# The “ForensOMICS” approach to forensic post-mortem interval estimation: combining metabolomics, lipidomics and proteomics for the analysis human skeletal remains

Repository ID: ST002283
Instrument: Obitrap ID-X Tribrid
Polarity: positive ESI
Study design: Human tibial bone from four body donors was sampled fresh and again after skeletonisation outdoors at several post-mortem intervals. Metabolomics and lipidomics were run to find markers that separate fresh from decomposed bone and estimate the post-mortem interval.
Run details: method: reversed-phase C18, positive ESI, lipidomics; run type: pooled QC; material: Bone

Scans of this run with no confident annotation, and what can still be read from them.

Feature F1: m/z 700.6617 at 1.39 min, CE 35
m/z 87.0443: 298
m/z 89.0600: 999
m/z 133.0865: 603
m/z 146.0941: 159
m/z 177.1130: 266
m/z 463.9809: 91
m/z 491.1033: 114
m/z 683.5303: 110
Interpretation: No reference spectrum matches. No confident formula. Fragments with one fitting formula: 89.0600 C4H9O2+, 87.0443 C4H7O2+. Often a marker: 89.0600 (polyethylene glycol unit); isomers are possible.

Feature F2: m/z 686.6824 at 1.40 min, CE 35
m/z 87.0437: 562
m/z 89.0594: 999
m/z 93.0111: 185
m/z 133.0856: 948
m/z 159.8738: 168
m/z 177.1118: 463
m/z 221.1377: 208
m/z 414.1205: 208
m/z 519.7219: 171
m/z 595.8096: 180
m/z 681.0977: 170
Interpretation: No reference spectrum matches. No confident formula. Fragments with one fitting formula: 133.0856 C6H13O3+, 89.0594 C4H9O2+, 87.0437 C4H7O2+. Often a marker: 133.0856 (polyethylene glycol unit), 89.0594 (polyethylene glycol unit); isomers are possible.

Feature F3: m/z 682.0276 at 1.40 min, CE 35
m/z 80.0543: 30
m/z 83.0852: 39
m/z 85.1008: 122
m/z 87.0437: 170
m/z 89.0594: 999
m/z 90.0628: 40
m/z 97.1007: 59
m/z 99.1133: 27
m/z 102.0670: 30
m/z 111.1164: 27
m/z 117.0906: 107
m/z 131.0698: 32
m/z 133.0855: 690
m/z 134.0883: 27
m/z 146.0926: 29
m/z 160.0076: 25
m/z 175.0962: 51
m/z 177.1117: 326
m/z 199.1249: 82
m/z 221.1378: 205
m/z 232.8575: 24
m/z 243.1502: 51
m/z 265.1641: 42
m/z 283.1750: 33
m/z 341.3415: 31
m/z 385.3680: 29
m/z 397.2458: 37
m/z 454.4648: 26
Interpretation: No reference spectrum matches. No confident formula. Fragments with one fitting formula: 133.0855 C6H13O3+, 117.0906 C6H13O2+, 97.1007 C7H13+, 89.0594 C4H9O2+, 87.0437 C4H7O2+, 85.1008 C6H13+. Often a marker: 133.0855 (polyethylene glycol unit), 89.0594 (polyethylene glycol unit); isomers are possible.

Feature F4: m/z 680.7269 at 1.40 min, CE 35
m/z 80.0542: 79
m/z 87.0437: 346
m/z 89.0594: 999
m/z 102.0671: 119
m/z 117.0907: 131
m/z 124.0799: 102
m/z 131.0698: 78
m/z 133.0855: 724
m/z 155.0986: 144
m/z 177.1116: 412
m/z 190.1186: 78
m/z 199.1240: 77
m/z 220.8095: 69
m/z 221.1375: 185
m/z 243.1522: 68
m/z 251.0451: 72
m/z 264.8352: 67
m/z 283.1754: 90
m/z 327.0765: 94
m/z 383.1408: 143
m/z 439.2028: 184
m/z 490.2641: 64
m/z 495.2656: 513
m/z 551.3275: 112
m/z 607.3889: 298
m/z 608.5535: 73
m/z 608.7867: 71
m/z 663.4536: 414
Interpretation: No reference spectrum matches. No confident formula. Fragments with one fitting formula: 133.0855 C6H13O3+, 131.0698 C6H11O3+, 117.0907 C6H13O2+, 89.0594 C4H9O2+, 87.0437 C4H7O2+. Often a marker: 133.0855 (polyethylene glycol unit), 89.0594 (polyethylene glycol unit); isomers are possible.

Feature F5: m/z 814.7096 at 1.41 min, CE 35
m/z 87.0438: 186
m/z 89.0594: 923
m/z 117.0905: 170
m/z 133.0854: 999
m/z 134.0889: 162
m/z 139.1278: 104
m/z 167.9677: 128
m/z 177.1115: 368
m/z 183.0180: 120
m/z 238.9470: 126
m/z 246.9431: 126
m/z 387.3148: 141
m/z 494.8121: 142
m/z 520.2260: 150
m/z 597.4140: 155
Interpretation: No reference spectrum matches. No confident formula. Fragments with one fitting formula: 133.0854 C6H13O3+, 117.0905 C6H13O2+, 89.0594 C4H9O2+, 87.0438 C4H7O2+. Often a marker: 133.0854 (polyethylene glycol unit), 89.0594 (polyethylene glycol unit); isomers are possible.

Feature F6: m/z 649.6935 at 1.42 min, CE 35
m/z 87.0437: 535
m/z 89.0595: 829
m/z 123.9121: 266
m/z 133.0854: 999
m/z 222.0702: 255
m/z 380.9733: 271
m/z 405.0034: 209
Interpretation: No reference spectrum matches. No confident formula. Fragments with one fitting formula: 133.0854 C6H13O3+, 89.0595 C4H9O2+, 87.0437 C4H7O2+. Often a marker: 133.0854 (polyethylene glycol unit), 89.0595 (polyethylene glycol unit); isomers are possible.

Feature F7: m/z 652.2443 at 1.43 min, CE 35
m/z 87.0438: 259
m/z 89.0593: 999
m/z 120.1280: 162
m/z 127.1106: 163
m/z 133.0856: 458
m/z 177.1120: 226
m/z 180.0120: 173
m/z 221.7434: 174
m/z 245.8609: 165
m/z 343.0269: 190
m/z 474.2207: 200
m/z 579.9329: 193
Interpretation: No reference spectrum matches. No confident formula. Fragments with one fitting formula: 133.0856 C6H13O3+, 89.0593 C4H9O2+, 87.0438 C4H7O2+. Often a marker: 133.0856 (polyethylene glycol unit), 89.0593 (polyethylene glycol unit); isomers are possible.

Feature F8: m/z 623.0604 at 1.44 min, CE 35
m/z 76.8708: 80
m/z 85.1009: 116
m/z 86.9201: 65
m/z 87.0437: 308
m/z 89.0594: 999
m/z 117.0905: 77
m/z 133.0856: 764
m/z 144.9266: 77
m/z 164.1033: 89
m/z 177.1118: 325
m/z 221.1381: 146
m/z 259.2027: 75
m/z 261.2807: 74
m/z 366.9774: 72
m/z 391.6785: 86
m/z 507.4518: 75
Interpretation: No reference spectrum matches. No confident formula. Fragments with one fitting formula: 133.0856 C6H13O3+, 117.0905 C6H13O2+, 89.0594 C4H9O2+, 87.0437 C4H7O2+, 85.1009 C6H13+. Often a marker: 133.0856 (polyethylene glycol unit), 89.0594 (polyethylene glycol unit); isomers are possible.

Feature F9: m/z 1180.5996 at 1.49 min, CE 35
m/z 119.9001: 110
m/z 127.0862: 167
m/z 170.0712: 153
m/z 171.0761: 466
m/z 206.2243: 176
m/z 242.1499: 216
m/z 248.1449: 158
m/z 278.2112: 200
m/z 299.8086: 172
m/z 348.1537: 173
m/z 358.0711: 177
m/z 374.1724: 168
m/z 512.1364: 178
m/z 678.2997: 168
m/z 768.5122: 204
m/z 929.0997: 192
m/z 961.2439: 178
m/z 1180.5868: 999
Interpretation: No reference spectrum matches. No confident formula. Fragments with one fitting formula: 171.0761 C7H11N2O3+, 127.0862 C6H11N2O+.

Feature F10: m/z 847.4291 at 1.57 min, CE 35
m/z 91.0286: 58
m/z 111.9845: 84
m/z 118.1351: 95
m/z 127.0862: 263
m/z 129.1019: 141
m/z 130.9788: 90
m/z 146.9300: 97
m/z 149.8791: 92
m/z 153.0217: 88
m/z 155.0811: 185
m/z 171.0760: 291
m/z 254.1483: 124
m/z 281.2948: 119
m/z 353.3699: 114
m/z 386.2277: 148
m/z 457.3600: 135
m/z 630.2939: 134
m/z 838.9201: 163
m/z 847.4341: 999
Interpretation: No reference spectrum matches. No confident formula. Fragments with one fitting formula: 171.0760 C7H11N2O3+, 155.0811 C7H11N2O2+, 129.1019 C6H13N2O+, 127.0862 C6H11N2O+, 91.0286 C5H3N2+.

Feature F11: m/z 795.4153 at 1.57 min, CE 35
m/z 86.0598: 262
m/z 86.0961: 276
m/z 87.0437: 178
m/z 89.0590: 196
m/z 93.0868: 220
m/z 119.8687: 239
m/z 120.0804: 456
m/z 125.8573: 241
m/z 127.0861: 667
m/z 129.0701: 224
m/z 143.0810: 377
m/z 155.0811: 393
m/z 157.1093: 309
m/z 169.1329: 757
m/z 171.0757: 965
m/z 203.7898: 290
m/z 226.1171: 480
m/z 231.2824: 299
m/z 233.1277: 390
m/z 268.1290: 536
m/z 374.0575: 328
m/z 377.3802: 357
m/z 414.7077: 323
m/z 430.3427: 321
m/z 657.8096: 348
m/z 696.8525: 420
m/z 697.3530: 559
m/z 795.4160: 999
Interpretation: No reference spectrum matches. No confident formula. Fragments with one fitting formula: 171.0757 C7H11N2O3+, 169.1329 C9H17N2O+, 155.0811 C7H11N2O2+, 143.0810 C6H11N2O2+, 127.0861 C6H11N2O+, 120.0804 C8H10N+, 89.0590 C4H9O2+, 87.0437 C4H7O2+, 86.0961 C5H12N+, 86.0598 C4H8NO+. Often a marker: 120.0804 (phenylalanine immonium), 89.0590 (polyethylene glycol unit), 86.0961 (leucine or isoleucine immonium); isomers are possible.

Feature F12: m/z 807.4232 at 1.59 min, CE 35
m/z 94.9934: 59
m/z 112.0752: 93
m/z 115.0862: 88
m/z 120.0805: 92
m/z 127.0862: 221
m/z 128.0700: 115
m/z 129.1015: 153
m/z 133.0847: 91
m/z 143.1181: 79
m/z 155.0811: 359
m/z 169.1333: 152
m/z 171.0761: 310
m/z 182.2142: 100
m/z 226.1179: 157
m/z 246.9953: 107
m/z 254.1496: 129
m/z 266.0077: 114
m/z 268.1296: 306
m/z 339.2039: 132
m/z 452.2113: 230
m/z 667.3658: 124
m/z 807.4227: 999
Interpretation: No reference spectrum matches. No confident formula. Fragments with one fitting formula: 171.0761 C7H11N2O3+, 169.1333 C9H17N2O+, 155.0811 C7H11N2O2+, 129.1015 C6H13N2O+, 128.0700 C6H10NO2+, 127.0862 C6H11N2O+, 120.0805 C8H10N+, 115.0862 C5H11N2O+, 112.0752 C6H10NO+. Often a marker: 120.0805 (phenylalanine immonium); isomers are possible.

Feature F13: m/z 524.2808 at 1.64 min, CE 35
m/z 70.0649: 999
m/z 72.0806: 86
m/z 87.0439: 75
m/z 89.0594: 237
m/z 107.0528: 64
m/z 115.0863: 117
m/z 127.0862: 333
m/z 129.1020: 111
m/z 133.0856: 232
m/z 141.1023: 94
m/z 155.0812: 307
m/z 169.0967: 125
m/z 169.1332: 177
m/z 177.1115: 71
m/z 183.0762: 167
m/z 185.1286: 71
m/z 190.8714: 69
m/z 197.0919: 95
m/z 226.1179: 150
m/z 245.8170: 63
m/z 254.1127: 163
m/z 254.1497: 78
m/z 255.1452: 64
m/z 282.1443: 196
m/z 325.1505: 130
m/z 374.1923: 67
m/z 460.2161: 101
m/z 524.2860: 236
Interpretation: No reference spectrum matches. No confident formula. Fragments with one fitting formula: 169.1332 C9H17N2O+, 169.0967 C8H13N2O2+, 155.0812 C7H11N2O2+, 141.1023 C7H13N2O+, 133.0856 C6H13O3+, 129.1020 C6H13N2O+, 127.0862 C6H11N2O+, 115.0863 C5H11N2O+, 89.0594 C4H9O2+, 87.0439 C4H7O2+, 72.0806 C4H10N+, 70.0649 C4H8N+. Often a marker: 133.0856 (polyethylene glycol unit), 89.0594 (polyethylene glycol unit), 70.0649 (proline immonium); isomers are possible. The spectrum may be mixed.

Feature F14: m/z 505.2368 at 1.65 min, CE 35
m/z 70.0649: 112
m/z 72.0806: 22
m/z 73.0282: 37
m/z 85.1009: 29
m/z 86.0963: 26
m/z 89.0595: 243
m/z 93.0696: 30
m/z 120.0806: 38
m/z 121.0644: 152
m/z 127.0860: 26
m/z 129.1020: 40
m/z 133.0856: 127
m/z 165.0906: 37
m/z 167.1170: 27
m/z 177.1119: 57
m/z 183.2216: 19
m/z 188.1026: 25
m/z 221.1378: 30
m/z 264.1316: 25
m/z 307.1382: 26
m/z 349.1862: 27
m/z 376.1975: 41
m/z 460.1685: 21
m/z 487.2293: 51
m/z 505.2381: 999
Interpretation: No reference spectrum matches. No confident formula. Fragments with one fitting formula: 167.1170 C9H15N2O+, 133.0856 C6H13O3+, 129.1020 C6H13N2O+, 127.0860 C6H11N2O+, 121.0644 C8H9O+, 120.0806 C8H10N+, 93.0696 C7H9+, 89.0595 C4H9O2+, 86.0963 C5H12N+, 85.1009 C6H13+, 73.0282 C3H5O2+, 72.0806 C4H10N+, 70.0649 C4H8N+. Often a marker: 133.0856 (polyethylene glycol unit), 120.0806 (phenylalanine immonium), 89.0595 (polyethylene glycol unit); isomers are possible. The spectrum may be mixed.

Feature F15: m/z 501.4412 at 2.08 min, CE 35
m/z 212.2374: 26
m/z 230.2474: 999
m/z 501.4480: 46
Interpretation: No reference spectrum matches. Candidate ion formulas, none certain: C32H57N2O2+ (score 0.72, explains 60%). Top candidate: [M+H]+ of C32H56N2O2.
